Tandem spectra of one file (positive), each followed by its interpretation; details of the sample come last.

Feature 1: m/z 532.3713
++++ above 60% of base peak:
473.2986 [C23H47NaO6P+ (loss of C3H9N)]
+++ 25-60%:
104.1065 [C5H14NO+]
++ 5-25%:
532.3716 [C26H56NNaO6P+ (precursor)]
-> Probably PC O-18:0, C26H56NO6P, as [M+Na]+. (p = 0.74). Elutes at 1563 s.

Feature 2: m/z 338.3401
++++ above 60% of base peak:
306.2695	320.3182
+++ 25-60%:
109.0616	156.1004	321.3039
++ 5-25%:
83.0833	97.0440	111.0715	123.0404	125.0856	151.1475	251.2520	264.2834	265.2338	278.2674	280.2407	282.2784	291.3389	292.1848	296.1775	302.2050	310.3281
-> Neutral losses: C4H8 to 282.2784. Fragments with one fitting formula: 151.1475 C11H19+. Elutes at 1565 s.

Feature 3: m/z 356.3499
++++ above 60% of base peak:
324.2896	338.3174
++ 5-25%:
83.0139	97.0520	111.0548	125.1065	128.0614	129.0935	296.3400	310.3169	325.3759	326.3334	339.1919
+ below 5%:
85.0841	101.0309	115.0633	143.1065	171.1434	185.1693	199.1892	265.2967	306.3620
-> Tentative composition C22H46NO2+. Elutes at 1574 s.

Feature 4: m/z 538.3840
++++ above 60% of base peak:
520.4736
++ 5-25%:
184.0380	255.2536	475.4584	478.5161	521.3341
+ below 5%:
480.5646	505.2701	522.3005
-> Tentative composition C27H57NO7P+. Much of the strong signal is not assigned to this ion. Elutes at 1584 s.

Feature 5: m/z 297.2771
++++ above 60% of base peak:
247.2415 [C18H31+ (loss of CH6O2)]	265.2522 [C18H33O+ (loss of CH4O)]
+++ 25-60%:
97.1007 [C7H13+]	135.1165 [C10H15+ (loss of C9H22O2)]	149.1322 [C11H17+ (loss of C8H20O2)]	163.1479 [C12H19+ (loss of C7H18O2)]
++ 5-25%:
95.0850 [C7H11+]	97.0644 [C6H9O+]	107.0851 [C8H11+ (loss of C11H26O2)]	109.1008 [C8H13+ (loss of C11H24O2)]	111.0802 [C7H11O+ (loss of C12H26O)]	111.1165 [C8H15+ (loss of C11H22O2)]	121.1009 [C9H13+ (loss of C10H24O2)]	123.1165 [C9H15+ (loss of C10H22O2)]	125.0957 [C8H13O+ (loss of C11H24O)]	137.1323 [C10H17+ (loss of C9H20O2)]	139.1116 [C9H15O+ (loss of C10H22O)]	151.1479 [C11H19+ (loss of C8H18O2)]	153.1272 [C10H17O+ (loss of C9H20O)]	167.1428 [C11H19O+ (loss of C8H18O)]	177.1635	191.1791
-> Ion C19H37O2+, likely [M+H]+ of C19H36O2; structure open. (p = 0.97). Elutes at 1595 s.

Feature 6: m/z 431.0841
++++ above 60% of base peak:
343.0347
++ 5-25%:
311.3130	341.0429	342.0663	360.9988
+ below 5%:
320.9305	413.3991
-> Formula candidates: C26H16NaO5+, score 0.24. Elutes at 1637 s.

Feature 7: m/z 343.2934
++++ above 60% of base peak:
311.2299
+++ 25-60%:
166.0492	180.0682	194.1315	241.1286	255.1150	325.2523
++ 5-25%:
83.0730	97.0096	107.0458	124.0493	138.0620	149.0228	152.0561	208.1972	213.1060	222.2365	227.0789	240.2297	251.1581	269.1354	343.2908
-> Tentative composition C19H39N2O3+. Much of the strong signal is not assigned to this ion. Elutes at 1668 s.

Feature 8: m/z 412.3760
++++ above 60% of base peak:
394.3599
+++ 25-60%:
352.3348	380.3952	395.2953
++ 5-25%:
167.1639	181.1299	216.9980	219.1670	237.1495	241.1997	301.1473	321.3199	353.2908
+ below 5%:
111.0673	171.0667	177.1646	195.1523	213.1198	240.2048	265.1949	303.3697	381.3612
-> Tentative composition C25H50NO3+. Elutes at 1749 s.

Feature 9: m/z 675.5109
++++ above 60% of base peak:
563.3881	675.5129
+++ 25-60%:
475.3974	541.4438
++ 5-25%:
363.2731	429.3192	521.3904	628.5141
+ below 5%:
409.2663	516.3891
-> Formula candidates: C36H71N2O9+, score 0.44. Elutes at 1754 s.

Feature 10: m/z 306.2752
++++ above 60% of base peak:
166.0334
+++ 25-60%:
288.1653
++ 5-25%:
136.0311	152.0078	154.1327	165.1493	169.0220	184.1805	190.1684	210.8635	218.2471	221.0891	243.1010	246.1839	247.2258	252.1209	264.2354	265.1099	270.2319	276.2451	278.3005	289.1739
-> Tentative composition C18H37NNaO+. Another ion of the same compound would help confirm this. Much of the strong signal is not assigned to this ion. Elutes at 1760 s.

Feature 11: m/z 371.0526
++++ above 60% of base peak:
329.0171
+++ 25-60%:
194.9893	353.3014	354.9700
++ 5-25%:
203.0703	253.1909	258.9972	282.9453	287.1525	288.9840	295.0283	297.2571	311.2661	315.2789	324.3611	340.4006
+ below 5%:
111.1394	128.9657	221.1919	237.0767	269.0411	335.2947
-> Reads as metal adduct ion. A better scan would help confirm this. (p = 0.72). Elutes at 1782 s.

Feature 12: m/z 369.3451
++++ above 60% of base peak:
337.3202 [C21H41N2O+ (loss of CH4O)]
+++ 25-60%:
97.1006 [C7H13+]	109.1007 [C8H13+]	264.2679 [C18H34N+ (loss of C4H11NO2)]	296.2939 [C19H38NO+ (loss of C3H7NO)]	307.3095 [C20H39N2+ (loss of C2H6O2)]	324.3247 [C21H42NO+ (loss of CH3NO)]
++ 5-25%:
95.0850 [C7H11+]	98.0958 [C6H12N+]	99.0911 [C5H11N2+]	111.1164 [C8H15+]	114.0908 [C6H12NO+]	123.1164 [C9H15+]	124.1116 [C8H14N+]	125.1195	126.1274 [C8H16N+]	138.1273 [C9H16N+]	151.1478 [C11H19+]	156.1378 [C9H18NO+]	250.2517 [C17H32N+ (loss of C5H13NO2)]	252.2680 [C17H34N+ (loss of C5H11NO2)]	327.0790
-> Ion C22H45N2O2+, likely [M+H]+ of C22H44N2O2; structure open. (p = 0.81). Elutes at 1810 s.

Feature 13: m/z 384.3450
++++ above 60% of base peak:
97.1006 [C7H13+]	366.3717
+++ 25-60%:
95.0849 [C7H11+]	107.0852 [C8H11+]	109.1007 [C8H13+]	111.1163 [C8H15+]	121.1008 [C9H13+]	123.1163 [C9H15+]	135.1164 [C10H15+]	149.1322 [C11H17+]	152.1428 [C10H18N+]	166.1586 [C11H20N+]	180.1741 [C12H22N+]	194.1898 [C13H24N+ (loss of C10H22O3)]	334.3462
++ 5-25%:
93.0692 [C7H9+]	103.0749 [C5H11O2+]	124.1119 [C8H14N+]	126.1275 [C8H16N+]	138.1277 [C9H16N+]	139.1115 [C9H15O+]	163.1481 [C12H19+]
-> Tentative composition C23H46NO3+. (p = 0.80). Elutes at 1819 s.

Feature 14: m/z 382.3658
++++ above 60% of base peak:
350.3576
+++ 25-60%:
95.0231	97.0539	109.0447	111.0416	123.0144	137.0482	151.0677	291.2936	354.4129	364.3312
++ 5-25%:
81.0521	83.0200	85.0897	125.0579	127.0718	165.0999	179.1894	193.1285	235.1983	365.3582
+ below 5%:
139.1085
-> Tentative composition C24H48NO2+. Much of the strong signal is not assigned to this ion. Elutes at 1841 s.

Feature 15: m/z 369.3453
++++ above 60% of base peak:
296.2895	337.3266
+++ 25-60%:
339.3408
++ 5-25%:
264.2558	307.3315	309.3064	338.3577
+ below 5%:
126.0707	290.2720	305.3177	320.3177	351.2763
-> Tentative composition C22H45N2O2+. A better scan would help confirm this. Much of the strong signal is not assigned to this ion. Elutes at 1867 s.

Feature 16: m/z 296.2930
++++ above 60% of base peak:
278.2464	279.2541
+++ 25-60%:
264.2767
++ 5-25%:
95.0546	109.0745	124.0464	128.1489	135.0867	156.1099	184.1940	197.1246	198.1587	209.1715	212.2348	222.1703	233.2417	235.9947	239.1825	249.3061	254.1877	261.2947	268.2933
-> Tentative composition C19H38NO+. Much of the strong signal is not assigned to this ion. Elutes at 1869 s.

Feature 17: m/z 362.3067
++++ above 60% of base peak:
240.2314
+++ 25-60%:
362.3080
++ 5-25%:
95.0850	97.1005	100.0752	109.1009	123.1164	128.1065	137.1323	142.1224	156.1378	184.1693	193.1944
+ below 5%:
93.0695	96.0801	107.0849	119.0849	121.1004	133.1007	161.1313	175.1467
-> Fragments with one fitting formula: 142.1224 C8H16NO+, 137.1323 C10H17+, 123.1164 C9H15+, 109.1009 C8H13+, 97.1005 C7H13+, 95.0850 C7H11+. Formula candidates: C20H44NO2S+, score 0.19. Elutes at 2046 s.

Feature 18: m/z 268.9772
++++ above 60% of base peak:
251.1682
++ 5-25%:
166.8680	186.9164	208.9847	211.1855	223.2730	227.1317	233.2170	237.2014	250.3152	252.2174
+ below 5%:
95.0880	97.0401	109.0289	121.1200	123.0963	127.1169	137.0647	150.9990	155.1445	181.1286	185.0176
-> Reads as inorganic or metal-containing ion. A better scan would help confirm this. (p = 0.78). Elutes at 2056 s.

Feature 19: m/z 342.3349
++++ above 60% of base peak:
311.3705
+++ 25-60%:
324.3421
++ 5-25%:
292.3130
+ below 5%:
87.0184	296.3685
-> Tentative composition C21H44NO2+. Much of the strong signal is not assigned to this ion. Elutes at 2077 s.

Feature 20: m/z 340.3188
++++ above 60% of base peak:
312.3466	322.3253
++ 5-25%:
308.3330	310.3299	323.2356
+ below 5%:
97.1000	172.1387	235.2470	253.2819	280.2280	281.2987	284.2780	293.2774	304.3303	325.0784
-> Tentative composition C21H42NO2+. Much of the strong signal is not assigned to this ion. Elutes at 2145 s.

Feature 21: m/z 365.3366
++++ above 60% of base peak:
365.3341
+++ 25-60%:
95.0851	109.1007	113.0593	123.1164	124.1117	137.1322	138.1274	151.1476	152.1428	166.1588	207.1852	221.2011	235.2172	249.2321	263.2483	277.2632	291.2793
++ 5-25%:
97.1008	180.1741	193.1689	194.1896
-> Fragments with one fitting formula: 152.1428 C10H18N+, 151.1476 C11H19+, 138.1274 C9H16N+, 137.1322 C10H17+, 124.1117 C8H14N+, 123.1164 C9H15+, 113.0593 C6H9O2+, 109.1007 C8H13+, 97.1008 C7H13+, 95.0851 C7H11+. Elutes at 2150 s.

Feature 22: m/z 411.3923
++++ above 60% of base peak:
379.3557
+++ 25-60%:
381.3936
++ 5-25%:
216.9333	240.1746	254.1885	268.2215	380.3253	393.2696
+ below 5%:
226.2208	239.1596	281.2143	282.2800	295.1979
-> Formula candidates: C25H51N2O2+, score 0.24. Elutes at 2188 s.

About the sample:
Species: Homo sapiens
Instrument: LTQ Orbitrap Velos
This injection: method: lipidomics, positive mode; treatment: MERS-CoV delta35 mutant infection; time: 0 hours; material: Calu-3 2B4 cells
Study: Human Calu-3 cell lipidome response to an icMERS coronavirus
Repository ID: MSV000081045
